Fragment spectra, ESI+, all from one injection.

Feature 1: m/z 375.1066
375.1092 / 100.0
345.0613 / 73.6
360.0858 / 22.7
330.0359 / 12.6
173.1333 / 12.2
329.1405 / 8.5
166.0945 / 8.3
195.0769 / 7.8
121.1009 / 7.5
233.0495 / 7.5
By mass alone: 121.1009 C9H13+. Observed at 3.7 min.

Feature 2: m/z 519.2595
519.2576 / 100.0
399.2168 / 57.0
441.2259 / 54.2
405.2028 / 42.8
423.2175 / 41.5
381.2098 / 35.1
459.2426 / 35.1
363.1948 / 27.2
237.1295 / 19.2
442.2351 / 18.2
Ion formula probably C28H39O9+. A better scan would help confirm this. Observed at 4.1 min.

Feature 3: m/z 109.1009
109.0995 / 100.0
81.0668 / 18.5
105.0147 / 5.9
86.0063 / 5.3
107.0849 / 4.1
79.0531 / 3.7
Ion formula probably C8H13+. Observed at 4.2 min.

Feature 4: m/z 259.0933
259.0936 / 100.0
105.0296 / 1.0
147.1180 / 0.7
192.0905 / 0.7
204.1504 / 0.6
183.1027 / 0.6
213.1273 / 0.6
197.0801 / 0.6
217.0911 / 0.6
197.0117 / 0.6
Ion formula probably C13H16NaO4+. A better scan would help confirm this. Observed at 4.1 min.

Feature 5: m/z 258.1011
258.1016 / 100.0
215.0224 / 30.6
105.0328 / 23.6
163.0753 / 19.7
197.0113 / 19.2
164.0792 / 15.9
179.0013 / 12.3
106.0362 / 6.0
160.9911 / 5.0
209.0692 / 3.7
Reads as calcium adduct ion (CaC10H20NO4+). Confidence 0.52. Observed at 3.9 min.

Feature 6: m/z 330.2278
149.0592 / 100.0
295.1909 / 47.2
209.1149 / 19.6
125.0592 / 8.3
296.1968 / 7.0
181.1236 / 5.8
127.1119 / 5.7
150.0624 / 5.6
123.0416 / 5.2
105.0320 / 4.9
Ion formula probably C17H32NO5+. A better scan would help confirm this. Confidence 0.86. Observed at 3.7 min.
Peak formulas, by exact mass: m/z 125.0592 C7H9O2+; m/z 127.1119 C8H15O+; m/z 149.0592 C9H9O2+

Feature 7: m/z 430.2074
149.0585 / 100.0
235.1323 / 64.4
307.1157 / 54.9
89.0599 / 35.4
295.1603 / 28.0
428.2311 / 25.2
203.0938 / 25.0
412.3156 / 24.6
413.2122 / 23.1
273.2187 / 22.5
Ion formula C20H32NO9+; adduct and structure open. A better scan would help confirm this. Observed at 4.1 min.

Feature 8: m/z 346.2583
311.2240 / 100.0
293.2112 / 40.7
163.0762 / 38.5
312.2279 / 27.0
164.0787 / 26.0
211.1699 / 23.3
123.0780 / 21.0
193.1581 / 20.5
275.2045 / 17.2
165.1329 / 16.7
Ion formula probably C18H36NO5+. Observed at 3.7 min.

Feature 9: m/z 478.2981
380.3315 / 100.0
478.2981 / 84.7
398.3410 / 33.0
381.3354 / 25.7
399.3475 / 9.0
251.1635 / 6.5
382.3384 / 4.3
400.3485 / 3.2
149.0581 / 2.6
Ion formula probably C27H44NO4S+. Likely class: Steroids and steroid derivatives. Confidence 0.63. Observed at 3.8 min.
Peak formulas, by exact mass: m/z 251.1635 C15H23O3+; m/z 380.3315 C27H42N+ (loss of H2O4S); m/z 398.3410 C27H44NO+ (loss of SO3); m/z 478.2981 C27H44NO4S+ precursor

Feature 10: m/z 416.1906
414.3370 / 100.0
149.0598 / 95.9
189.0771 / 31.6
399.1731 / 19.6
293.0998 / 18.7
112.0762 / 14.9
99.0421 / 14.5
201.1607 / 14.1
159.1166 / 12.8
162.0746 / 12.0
Ion formula probably C20H26N5O5+. A better scan would help confirm this. Confidence 0.72. Observed at 3.8 min.
Peak formulas, by exact mass: m/z 112.0762 C6H10NO+; m/z 149.0598 C9H9O2+; m/z 159.1166 C12H15+; m/z 189.0771 C9H9N4O+; m/z 293.0998 C13H15N3O5+•

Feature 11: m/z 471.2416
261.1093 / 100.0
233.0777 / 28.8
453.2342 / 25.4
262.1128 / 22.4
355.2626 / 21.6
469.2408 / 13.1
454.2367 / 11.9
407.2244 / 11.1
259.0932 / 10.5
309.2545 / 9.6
Ion formula probably C24H39O7S+. A better scan would help confirm this. Some main peaks are unassigned, so the spectrum may be mixed. Observed at 4.1 min.

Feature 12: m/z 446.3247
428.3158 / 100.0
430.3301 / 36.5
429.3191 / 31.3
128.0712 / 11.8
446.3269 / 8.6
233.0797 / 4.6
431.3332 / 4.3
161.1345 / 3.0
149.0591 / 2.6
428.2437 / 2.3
Ion formula C27H44NO4+; adduct and structure open. A better scan would help confirm this. Confidence 0.96. Observed at 3.7 min.
Peak formulas, by exact mass: m/z 128.0712 C6H10NO2+; m/z 233.0797 C13H13O4+; m/z 428.3158 C27H42NO3+ (loss of H2O); m/z 446.3269 C27H44NO4+ precursor

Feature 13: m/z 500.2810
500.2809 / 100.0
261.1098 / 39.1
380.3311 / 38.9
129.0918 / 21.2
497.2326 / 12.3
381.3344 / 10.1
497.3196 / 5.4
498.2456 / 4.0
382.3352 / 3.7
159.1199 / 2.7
Ion formula probably C27H43NNaO4S+. This ion alone may not settle the call. Observed at 3.8 min.

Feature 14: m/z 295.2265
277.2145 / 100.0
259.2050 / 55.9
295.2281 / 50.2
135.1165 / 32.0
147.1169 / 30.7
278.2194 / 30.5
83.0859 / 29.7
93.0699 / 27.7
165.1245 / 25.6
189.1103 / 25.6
Neutral losses: H2O to 277.2145, 2 H2O to 259.2050. By mass alone: 147.1169 C11H15+, 135.1165 C10H15+, 93.0699 C7H9+, 83.0859 C6H11+. Observed at 4.0 min.

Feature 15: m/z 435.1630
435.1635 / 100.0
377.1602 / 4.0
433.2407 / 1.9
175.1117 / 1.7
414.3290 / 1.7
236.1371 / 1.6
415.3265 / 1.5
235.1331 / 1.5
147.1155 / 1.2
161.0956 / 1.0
Ion formula probably C20H28NaO9+. A better scan would help confirm this. Observed at 4.1 min.

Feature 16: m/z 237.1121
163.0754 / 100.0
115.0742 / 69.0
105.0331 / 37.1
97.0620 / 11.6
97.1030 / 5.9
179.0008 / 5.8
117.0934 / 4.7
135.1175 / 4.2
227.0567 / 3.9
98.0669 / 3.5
C13H17O4+; most likely C13H16O4 as [M+H]+. No structure assigned. A better scan would help confirm this. Confidence 0.89. Observed at 4.1 min.
Peak formulas, by exact mass: m/z 105.0331 C7H5O+; m/z 115.0742 C6H11O2+; m/z 135.1175 C10H15+; m/z 163.0754 C10H11O2+ (loss of C3H6O2)

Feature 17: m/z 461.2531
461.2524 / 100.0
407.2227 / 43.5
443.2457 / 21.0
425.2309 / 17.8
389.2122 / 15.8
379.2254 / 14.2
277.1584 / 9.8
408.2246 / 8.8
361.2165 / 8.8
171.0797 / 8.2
Ion formula C26H37O7+; adduct and structure open. Observed at 4.1 min.

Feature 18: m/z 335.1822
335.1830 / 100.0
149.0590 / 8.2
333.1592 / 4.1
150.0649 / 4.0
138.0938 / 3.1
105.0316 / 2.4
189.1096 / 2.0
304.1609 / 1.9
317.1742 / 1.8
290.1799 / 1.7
Ion formula probably C17H28NaO5+. This ion alone may not settle the call. Observed at 3.7 min.

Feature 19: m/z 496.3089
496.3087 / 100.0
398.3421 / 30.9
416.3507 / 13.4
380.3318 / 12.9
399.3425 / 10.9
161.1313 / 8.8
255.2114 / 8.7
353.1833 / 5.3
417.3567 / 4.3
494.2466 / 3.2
Ion formula probably C27H46NO5S+. This ion alone may not settle the call. Confidence 0.67. Observed at 3.8 min.
Peak formulas, by exact mass: m/z 161.1313 C12H17+; m/z 398.3421 C27H44NO+ (loss of H2O4S); m/z 416.3507 C27H46NO2+ (loss of SO3); m/z 496.3087 C27H46NO5S+ precursor

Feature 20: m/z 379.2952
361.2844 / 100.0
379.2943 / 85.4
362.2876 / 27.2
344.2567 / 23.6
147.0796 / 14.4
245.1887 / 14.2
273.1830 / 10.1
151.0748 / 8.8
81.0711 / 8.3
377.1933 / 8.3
C22H39N2O3+; most likely C22H38N2O3 as [M+H]+. No structure assigned. Confidence 0.76. Observed at 4.2 min.
Peak formulas, by exact mass: m/z 147.0796 C10H11O+; m/z 151.0748 C9H11O2+; m/z 245.1887 C17H25O+; m/z 344.2567 C22H34NO2+ (loss of H2O + NH3); m/z 361.2844 C22H37N2O2+ (loss of H2O); m/z 379.2943 C22H39N2O3+ precursor

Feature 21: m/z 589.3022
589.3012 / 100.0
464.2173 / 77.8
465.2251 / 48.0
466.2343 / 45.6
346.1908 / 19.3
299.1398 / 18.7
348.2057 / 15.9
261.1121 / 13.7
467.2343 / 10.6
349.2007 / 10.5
C33H41N4O6+; most likely C33H40N4O6 as [M+H]+. No structure assigned. Confidence 0.83. Observed at 3.9 min.
Peak formulas, by exact mass: m/z 346.1908 C22H24N3O+; m/z 348.2057 C22H26N3O+; m/z 464.2173 C26H30N3O5+; m/z 589.3012 C33H41N4O6+ precursor
Chance of each structure for C33H40N4O6 [M+H]+: CC=C1C(=CC2=NC(=Cc3[nH]c(CC4NC(=O)C(CC)=C4C)c(C)c3CCC(=O)O)C(CCC(=O)O)=C2C)NC(=O)C1C (in silico), p=0.13; other, p=0.87

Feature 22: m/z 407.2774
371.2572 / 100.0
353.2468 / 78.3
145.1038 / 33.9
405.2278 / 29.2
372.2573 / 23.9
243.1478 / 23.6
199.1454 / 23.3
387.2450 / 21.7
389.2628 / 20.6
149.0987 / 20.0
Ion formula C24H39O5+; adduct and structure open. A better scan would help confirm this. Some main peaks are unassigned, so the spectrum may be mixed. Observed at 3.8 min.

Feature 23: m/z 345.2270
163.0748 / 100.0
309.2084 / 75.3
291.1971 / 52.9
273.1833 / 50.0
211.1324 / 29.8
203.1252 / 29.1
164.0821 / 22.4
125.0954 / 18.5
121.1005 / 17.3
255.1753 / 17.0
Ion formula probably C18H33O6+. A better scan would help confirm this. Observed at 3.8 min.

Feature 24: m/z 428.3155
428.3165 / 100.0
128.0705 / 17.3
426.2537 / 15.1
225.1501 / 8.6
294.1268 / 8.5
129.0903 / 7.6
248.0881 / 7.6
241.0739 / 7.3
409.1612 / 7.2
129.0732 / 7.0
Ion formula probably C27H42NO3+. Observed at 3.7 min.

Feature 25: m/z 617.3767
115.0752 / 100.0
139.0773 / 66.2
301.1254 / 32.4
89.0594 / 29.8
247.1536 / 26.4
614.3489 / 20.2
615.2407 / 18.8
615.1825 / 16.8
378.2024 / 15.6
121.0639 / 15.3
By mass alone: 115.0752 C6H11O2+, 89.0594 C4H9O2+. Possible markers: 89.0594 (polyethylene glycol unit). Observed at 3.7 min.

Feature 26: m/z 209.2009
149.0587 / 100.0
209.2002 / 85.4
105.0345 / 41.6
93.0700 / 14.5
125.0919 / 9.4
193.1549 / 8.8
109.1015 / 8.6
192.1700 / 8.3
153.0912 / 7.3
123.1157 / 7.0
Ion formula probably C13H25N2+. A better scan would help confirm this. Some main peaks are unassigned, so the spectrum may be mixed. Observed at 3.7 min.

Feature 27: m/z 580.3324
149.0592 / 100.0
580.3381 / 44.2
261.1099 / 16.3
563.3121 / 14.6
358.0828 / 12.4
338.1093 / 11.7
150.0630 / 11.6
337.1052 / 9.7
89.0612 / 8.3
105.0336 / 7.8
Ion formula probably C27H50NO12+. Confidence 0.89. Observed at 3.9 min.
Peak formulas, by exact mass: m/z 105.0336 C7H5O+; m/z 149.0592 C9H9O2+; m/z 580.3381 C27H50NO12+ precursor
Chance of each structure for C27H46O12 [M+NH4]+: O=C(OCCOCCOCCOCCOCCOCCOCCOCCOCCOCCO)c1ccccc1, p=0.14; O=C(O)c1ccc(CCOCCOCCOCCOCCOCCOCCOCCOCCOCCO)cc1, p=0.06; other, p=0.80

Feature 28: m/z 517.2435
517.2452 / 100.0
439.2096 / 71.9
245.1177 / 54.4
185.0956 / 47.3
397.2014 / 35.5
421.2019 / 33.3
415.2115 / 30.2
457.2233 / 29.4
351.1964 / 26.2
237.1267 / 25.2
C28H37O9+; most likely C28H36O9 as [M+H]+. No structure assigned. Observed at 4.2 min.

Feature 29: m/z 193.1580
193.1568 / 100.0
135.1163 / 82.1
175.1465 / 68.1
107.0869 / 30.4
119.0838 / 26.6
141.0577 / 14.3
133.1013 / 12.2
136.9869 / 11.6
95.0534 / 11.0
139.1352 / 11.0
Neutral losses: H2O to 175.1465. By mass alone: 135.1163 C10H15+, 133.1013 C10H13+. Observed at 3.7 min.

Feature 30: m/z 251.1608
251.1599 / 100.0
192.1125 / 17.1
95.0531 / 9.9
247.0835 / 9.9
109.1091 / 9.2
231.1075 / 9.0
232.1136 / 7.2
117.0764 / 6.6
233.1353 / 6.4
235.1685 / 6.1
Ion formula probably C13H24NaO3+. A better scan would help confirm this. Observed at 3.7 min.

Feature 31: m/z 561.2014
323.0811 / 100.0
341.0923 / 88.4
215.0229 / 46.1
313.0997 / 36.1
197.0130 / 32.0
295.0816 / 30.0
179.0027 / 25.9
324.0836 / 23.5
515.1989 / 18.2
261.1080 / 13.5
Ion formula probably C29H29F4N2O5+. A better scan would help confirm this. Confidence 0.72. Observed at 4.0 min.
Peak formulas, by exact mass: m/z 261.1080 C16H15F2O+; m/z 295.0816 C15H12F3NO2+•; m/z 323.0811 C18H12FN2O3+; m/z 341.0923 C18H14FN2O4+

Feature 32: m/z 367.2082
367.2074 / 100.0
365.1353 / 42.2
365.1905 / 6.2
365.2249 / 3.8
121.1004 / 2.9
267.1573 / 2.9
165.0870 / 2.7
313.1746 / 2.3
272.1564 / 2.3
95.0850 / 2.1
Ion formula C18H32NaO6+; adduct and structure open. This ion alone may not settle the call. Observed at 3.7 min.

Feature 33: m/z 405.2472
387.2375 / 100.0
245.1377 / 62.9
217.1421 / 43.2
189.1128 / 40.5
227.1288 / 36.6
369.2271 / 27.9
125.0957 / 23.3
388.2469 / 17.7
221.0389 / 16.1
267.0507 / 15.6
Ion formula probably C20H37O8+. Observed at 4.1 min.
Peak formulas, by exact mass: m/z 125.0957 C8H13O+; m/z 217.1421 C11H21O4+; m/z 245.1377 C12H21O5+; m/z 369.2271 C20H33O6+ (loss of 2 H2O); m/z 387.2375 C20H35O7+ (loss of H2O)

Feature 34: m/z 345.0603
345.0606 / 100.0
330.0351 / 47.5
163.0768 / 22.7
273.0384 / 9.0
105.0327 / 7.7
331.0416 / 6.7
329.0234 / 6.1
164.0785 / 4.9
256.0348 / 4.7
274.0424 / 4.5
Ion formula C17H13O8+; adduct and structure open. A better scan would help confirm this. Observed at 4.1 min.

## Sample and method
Species: Homo sapiens
Mass spectrometer: maXis
Sample: material: feces
Dataset: Danone fermentation study
Tags: fecal, fermentation, fermented foods
